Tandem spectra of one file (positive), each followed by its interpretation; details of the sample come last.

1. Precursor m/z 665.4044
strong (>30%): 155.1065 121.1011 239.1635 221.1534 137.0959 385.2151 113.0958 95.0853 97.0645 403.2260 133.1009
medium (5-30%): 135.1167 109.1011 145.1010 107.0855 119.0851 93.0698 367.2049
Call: Tentative composition C40H57O8+. Estimated probability 0.64. Observed at 434 s.
Fragment ions: 93.0698 = C7H9+ | 95.0853 = C7H11+ | 97.0645 = C6H9O+ | 107.0855 = C8H11+ | 109.1011 = C8H13+ | 113.0958 = C7H13O+ | 119.0851 = C9H11+ | 135.1167 = C10H15+ | 137.0959 = C9H13O+ | 155.1065 = C9H15O2+ | 221.1534 = C14H21O2+ | 239.1635 = C14H23O3+ | 385.2151 = C27H29O2+ | 403.2260 = C27H31O3+

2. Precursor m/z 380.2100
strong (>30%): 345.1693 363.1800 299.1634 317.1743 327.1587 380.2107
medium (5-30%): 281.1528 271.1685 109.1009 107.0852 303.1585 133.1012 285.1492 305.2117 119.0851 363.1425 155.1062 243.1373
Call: By mass alone: 155.1062 C9H15O2+, 119.0851 C9H11+, 109.1009 C8H13+, 107.0852 C8H11+. Observed at 436 s.

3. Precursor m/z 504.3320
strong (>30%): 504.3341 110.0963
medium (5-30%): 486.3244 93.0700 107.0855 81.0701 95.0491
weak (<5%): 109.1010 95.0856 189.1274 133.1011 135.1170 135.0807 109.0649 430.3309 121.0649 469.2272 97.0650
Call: By mass alone: 135.1170 C10H15+, 135.0807 C9H11O+, 121.0649 C8H9O+, 110.0963 C7H12N+, 109.1010 C8H13+, 109.0649 C7H9O+, 107.0855 C8H11+, 95.0856 C7H11+, 95.0491 C6H7O+, 93.0700 C7H9+, 81.0701 C6H9+. Observed at 433 s.

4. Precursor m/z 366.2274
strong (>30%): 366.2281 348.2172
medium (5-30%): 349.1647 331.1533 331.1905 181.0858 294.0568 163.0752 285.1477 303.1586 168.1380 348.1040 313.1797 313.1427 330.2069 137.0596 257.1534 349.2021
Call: Tentative composition C20H32NO5+. Another ion of the same compound would help confirm this. Estimated probability 0.82. Observed at 414 s.
Fragment ions: 137.0596 = C8H9O2+ | 163.0752 = C10H11O2+ | 168.1380 = C10H18NO+ | 181.0858 = C10H13O3+ | 257.1534 = C17H21O2+ | 285.1477 = C18H21O3+ (loss of C2H11NO2) | 303.1586 = C18H23O4+ (loss of C2H9NO) | 313.1797 = C20H25O3+ (loss of 2 H2O + NH3) | 330.2069 = C20H28NO3+ (loss of 2 H2O) | 331.1905 = C20H27O4+ (loss of H2O + NH3) | 348.2172 = C20H30NO4+ (loss of H2O) | 366.2281 = C20H32NO5+ precursor

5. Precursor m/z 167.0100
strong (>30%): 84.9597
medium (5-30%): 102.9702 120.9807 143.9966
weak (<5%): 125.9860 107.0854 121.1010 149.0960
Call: Likely calcium adduct ion: CaC3H8N2O2Na+. Estimated probability 0.86. Observed at 427 s.

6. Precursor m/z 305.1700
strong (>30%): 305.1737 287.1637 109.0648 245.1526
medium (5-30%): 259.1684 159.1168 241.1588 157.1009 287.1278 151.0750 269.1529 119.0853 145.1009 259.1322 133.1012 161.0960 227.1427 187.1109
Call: Likely calcium adduct ion: CaC13H31NO2S+. Estimated probability 0.53. Observed at 417 s.

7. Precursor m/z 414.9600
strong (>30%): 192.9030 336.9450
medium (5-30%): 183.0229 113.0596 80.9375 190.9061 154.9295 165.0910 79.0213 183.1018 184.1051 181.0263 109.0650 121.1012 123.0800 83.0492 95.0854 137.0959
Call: Reads as inorganic or metal-containing ion. A better scan would help confirm this. Estimated probability 0.58. Observed at 412 s.

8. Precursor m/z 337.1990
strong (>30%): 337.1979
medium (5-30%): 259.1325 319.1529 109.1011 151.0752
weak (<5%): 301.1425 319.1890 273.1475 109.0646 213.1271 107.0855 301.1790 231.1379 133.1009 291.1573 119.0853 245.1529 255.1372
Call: Neutral losses: H2O to 319.1890, C2H6O to 291.1573. By mass alone: 119.0853 C9H11+, 109.1011 C8H13+, 109.0646 C7H9O+, 107.0855 C8H11+. Observed at 416 s.

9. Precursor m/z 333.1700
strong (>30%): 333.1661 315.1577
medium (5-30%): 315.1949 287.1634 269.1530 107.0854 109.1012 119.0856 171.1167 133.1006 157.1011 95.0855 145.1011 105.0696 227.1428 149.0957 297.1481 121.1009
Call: Neutral losses: 2 H2O to 297.1481, CH2O2 to 287.1634, CH2O2 + H2O to 269.1530, C6H10O5 to 171.1167. By mass alone: 171.1167 C13H15+, 157.1011 C12H13+, 149.0957 C10H13O+, 119.0856 C9H11+, 109.1012 C8H13+, 107.0854 C8H11+, 105.0696 C8H9+, 95.0855 C7H11+. Observed at 437 s.

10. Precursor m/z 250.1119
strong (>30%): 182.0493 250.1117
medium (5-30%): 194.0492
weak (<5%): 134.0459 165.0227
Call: [M+H]+ of C11H15N5S; best candidate, uncertain: N-(3-methylbut-2-enyl)-2-methylsulfanyl-7H-purin-6-amine, CSc1nc(NCC=C(C)C)c2[nH]cnc2n1. Estimated probability 0.61. Observed at 427 s.
Structure candidates for C11H15N5S [M+H]+, most likely first: 61% N-(3-methylbut-2-enyl)-2-methylsulfanyl-7H-purin-6-amine, CSc1nc(NCC=C(C)C)c2[nH]cnc2n1 | 39% something else
Fragment ions: 182.0493 = C6H8N5S+ (loss of C5H8) | 194.0492 = C7H8N5S+ (loss of C4H8) | 250.1117 = C11H16N5S+ precursor

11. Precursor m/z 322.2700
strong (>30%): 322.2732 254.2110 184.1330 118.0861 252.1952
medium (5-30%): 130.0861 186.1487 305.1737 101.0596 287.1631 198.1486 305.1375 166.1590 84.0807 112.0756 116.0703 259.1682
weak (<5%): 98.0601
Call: By mass alone: 130.0861 C6H12NO2+, 118.0861 C5H12NO2+, 116.0703 C5H10NO2+, 112.0756 C6H10NO+, 101.0596 C5H9O2+, 98.0601 C5H8NO+, 84.0807 C5H10N+. Possible markers: 84.0807 (lysine or pipecolate immonium). Observed at 436 s.

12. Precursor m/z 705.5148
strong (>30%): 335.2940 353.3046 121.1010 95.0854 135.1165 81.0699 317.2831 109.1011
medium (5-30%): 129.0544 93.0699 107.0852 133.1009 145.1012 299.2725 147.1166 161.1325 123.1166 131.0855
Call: Candidate ion formulas, none certain: C38H73O11+ (score 0.76, explains 100%). Top candidate: [M+H]+ of C38H72O11. Under C38H73O11+: assigned ions: 353.3046 C22H41O3+, 335.2940 C22H39O2+, 317.2831 C22H37O+, 299.2725 C22H35+, 161.1325 C12H17+, 147.1166 C11H15+, 135.1165 C10H15+, 131.0855 C10H11+, 129.0544 C6H9O3+, 123.1166 C9H15+, 109.1011 C8H13+, 107.0852 C8H11+, 95.0854 C7H11+, 93.0699 C7H9+, 81.0699 C6H9+. Observed at 432 s.

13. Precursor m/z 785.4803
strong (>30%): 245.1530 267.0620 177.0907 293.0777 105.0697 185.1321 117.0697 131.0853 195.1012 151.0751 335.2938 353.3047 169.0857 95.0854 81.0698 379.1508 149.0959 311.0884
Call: By mass alone: 149.0959 C10H13O+, 131.0853 C10H11+, 117.0697 C9H9+, 105.0697 C8H9+, 95.0854 C7H11+, 81.0698 C6H9+. Observed at 400 s.

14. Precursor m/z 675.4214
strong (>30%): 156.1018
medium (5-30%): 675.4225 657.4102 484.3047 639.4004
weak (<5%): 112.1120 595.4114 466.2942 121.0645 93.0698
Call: Neutral losses: H2O to 657.4102. Candidate ion formulas, none certain: C37H59N2O9+ (score 0.60, explains 100%). Top candidate: [M+H]+ of C37H58N2O9. Under C37H59N2O9+: fragment formulas: 657.4102 C37H57N2O8+, 639.4004 C37H55N2O7+, 484.3047 C29H42NO5+, 156.1018 C8H14NO2+, 112.1120 C7H14N+. Observed at 425 s.

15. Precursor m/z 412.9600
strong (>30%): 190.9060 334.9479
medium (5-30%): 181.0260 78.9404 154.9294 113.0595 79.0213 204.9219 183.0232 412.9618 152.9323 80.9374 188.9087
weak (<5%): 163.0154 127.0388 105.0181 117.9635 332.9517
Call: Reads as inorganic or metal-containing ion. Estimated probability 0.80. Observed at 408 s.

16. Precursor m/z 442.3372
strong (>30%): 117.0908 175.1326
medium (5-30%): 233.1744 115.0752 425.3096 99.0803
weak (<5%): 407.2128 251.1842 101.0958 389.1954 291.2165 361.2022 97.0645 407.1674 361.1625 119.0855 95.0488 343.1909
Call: Likely PPG (7), CC(O)COC(C)COC(C)COC(C)COC(C)COC(C)COC(C)CO (C21H44O8, [M+NH4]+). Estimated probability 0.74. Observed at 424 s.
Structure candidates for C21H44O8 [M+NH4]+, most likely first: 74% PPG (7), CC(O)COC(C)COC(C)COC(C)COC(C)COC(C)COC(C)CO | 4% CC(O)COCC(C)OCC(C)OCC(C)OCC(C)OCC(C)OCC(C)O | 22% something else
Fragment ions: 99.0803 = C6H11O+ | 115.0752 = C6H11O2+ | 117.0908 = C6H13O2+ | 175.1326 = C9H19O3+ | 233.1744 = C12H25O4+ | 251.1842 = C12H27O5+ | 425.3096 = C21H45O8+ (loss of NH3)

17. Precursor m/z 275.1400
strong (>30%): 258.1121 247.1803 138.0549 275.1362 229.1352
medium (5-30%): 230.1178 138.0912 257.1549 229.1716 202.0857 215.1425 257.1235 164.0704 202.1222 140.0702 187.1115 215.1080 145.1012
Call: Ion C15H19N2O3+, likely [M+H]+ of C15H18N2O3; structure open. Estimated probability 0.82. Observed at 433 s.
Fragment ions: 138.0549 = C7H8NO2+ | 138.0912 = C8H12NO+ | 140.0702 = C7H10NO2+ | 164.0704 = C9H10NO2+ | 187.1115 = C13H15O+ (loss of C2H4N2O2) | 202.0857 = C12H12NO2+ (loss of C3H7NO) | 202.1222 = C13H16NO+ (loss of C2H3NO2) | 230.1178 = C14H16NO2+ (loss of CH3NO) | 258.1121 = C15H16NO3+ (loss of NH3) | 275.1362 = C15H19N2O3+ precursor

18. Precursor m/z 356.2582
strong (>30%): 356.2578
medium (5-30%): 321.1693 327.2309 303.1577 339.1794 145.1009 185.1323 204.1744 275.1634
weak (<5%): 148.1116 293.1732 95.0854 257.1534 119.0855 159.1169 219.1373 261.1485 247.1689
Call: Ion C23H34NO2+, likely [M+H]+ of C23H33NO2; structure open. Estimated probability 0.77. Observed at 434 s.
Fragment ions: 95.0854 = C7H11+ | 119.0855 = C9H11+ | 148.1116 = C10H14N+ | 159.1169 = C12H15+ | 185.1323 = C14H17+ | 204.1744 = C14H22N+ | 219.1373 = C14H19O2+ | 247.1689 = C16H23O2+ | 257.1534 = C17H21O2+ (loss of C6H13N) | 327.2309 = C22H31O2+ (loss of CH3N) | 356.2578 = C23H34NO2+ precursor

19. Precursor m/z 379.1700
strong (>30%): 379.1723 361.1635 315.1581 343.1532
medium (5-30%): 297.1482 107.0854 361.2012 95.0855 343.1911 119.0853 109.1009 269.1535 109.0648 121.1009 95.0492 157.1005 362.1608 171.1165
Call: By mass alone: 171.1165 C13H15+, 157.1005 C12H13+, 119.0853 C9H11+, 109.1009 C8H13+, 109.0648 C7H9O+, 107.0854 C8H11+, 95.0855 C7H11+, 95.0492 C6H7O+. Observed at 402 s.

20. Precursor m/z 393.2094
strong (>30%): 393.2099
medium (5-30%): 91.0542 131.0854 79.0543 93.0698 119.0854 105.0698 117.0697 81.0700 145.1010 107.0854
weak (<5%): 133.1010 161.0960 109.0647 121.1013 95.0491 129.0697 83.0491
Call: Candidate ion formulas, none certain: C22H33O4S+ (score 0.54, explains 97%); C16H34NaO9+ (score 0.36, explains 97%). Top candidate: [M+H]+ of C22H32O4S. Under C22H33O4S+: peaks explained: 161.0960 C11H13O+, 131.0854 C10H11+, 129.0697 C10H9+, 119.0854 C9H11+, 117.0697 C9H9+, 109.0647 C7H9O+, 107.0854 C8H11+, 105.0698 C8H9+, 95.0491 C6H7O+, 93.0698 C7H9+, 91.0542 C7H7+, 83.0491 C5H7O+, 81.0700 C6H9+, 79.0543 C6H7+. Observed at 407 s.

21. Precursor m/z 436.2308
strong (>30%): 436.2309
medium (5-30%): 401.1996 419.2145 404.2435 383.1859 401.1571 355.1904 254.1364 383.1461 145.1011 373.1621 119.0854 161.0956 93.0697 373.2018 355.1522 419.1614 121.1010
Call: Ion C23H34NO7+, likely [M+NH4]+ of C23H30O7; structure open. A better scan would help confirm this. Estimated probability 0.82. Observed at 415 s.
Fragment ions: 93.0697 = C7H9+ | 119.0854 = C9H11+ | 161.0956 = C11H13O+ | 355.1522 = C21H23O5+ (loss of C2H11NO2) | 355.1904 = C22H27O4+ (loss of CH7NO3) | 373.2018 = C22H29O5+ (loss of CH5NO2) | 383.1859 = C23H27O5+ (loss of 2 H2O + NH3) | 436.2309 = C23H34NO7+ precursor

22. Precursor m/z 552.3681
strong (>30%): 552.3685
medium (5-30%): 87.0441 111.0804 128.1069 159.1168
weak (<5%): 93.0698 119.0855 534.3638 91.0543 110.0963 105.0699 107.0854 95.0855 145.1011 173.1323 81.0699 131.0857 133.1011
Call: Candidate ion formulas, none certain: C34H50NO5+ (score 0.78, explains 95%). Under C34H50NO5+: main product ions: 173.1323 C13H17+, 159.1168 C12H15+, 131.0857 C10H11+, 128.1069 C7H14NO+, 119.0855 C9H11+, 111.0804 C7H11O+, 110.0963 C7H12N+, 107.0854 C8H11+, 105.0699 C8H9+, 95.0855 C7H11+, 93.0698 C7H9+, 91.0543 C7H7+, 87.0441 C4H7O2+, 81.0699 C6H9+. Observed at 429 s.

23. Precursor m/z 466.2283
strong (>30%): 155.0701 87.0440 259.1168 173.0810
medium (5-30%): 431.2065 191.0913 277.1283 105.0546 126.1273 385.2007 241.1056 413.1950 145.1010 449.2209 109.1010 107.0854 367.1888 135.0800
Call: [M+NH4]+ of C20H32O11; best candidate, uncertain: CC(O)CC(=O)OC(C)CC(=O)OC(C)CC(=O)OC(C)CC(=O)OC(C)CC(=O)O. Class: Carboxylic acids and derivatives. Estimated probability 0.69. Observed at 432 s.
Structure candidates for C20H32O11 [M+NH4]+, most likely first: 69% CC(O)CC(=O)OC(C)CC(=O)OC(C)CC(=O)OC(C)CC(=O)OC(C)CC(=O)O | 31% something else
Fragment ions: 87.0440 = C4H7O2+ | 105.0546 = C4H9O3+ | 107.0854 = C8H11+ | 109.1010 = C8H13+ | 135.0800 = C9H11O+ | 155.0701 = C8H11O3+ | 173.0810 = C8H13O4+ | 191.0913 = C8H15O5+ | 259.1168 = C12H19O6+ | 277.1283 = C12H21O7+

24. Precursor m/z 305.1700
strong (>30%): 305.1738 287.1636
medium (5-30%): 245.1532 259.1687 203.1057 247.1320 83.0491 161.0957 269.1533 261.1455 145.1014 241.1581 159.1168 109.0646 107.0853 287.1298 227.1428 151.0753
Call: Likely calcium adduct ion: CaC13H31NO2S+. Estimated probability 0.53. Observed at 397 s.

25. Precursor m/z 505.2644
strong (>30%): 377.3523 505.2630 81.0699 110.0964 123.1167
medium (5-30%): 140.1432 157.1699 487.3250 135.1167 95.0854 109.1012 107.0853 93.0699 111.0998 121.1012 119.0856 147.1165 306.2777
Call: By mass alone: 157.1699 C9H21N2+, 147.1165 C11H15+, 140.1432 C9H18N+, 135.1167 C10H15+, 123.1167 C9H15+, 119.0856 C9H11+, 110.0964 C7H12N+, 109.1012 C8H13+, 107.0853 C8H11+, 95.0854 C7H11+, 93.0699 C7H9+, 81.0699 C6H9+. Observed at 429 s.
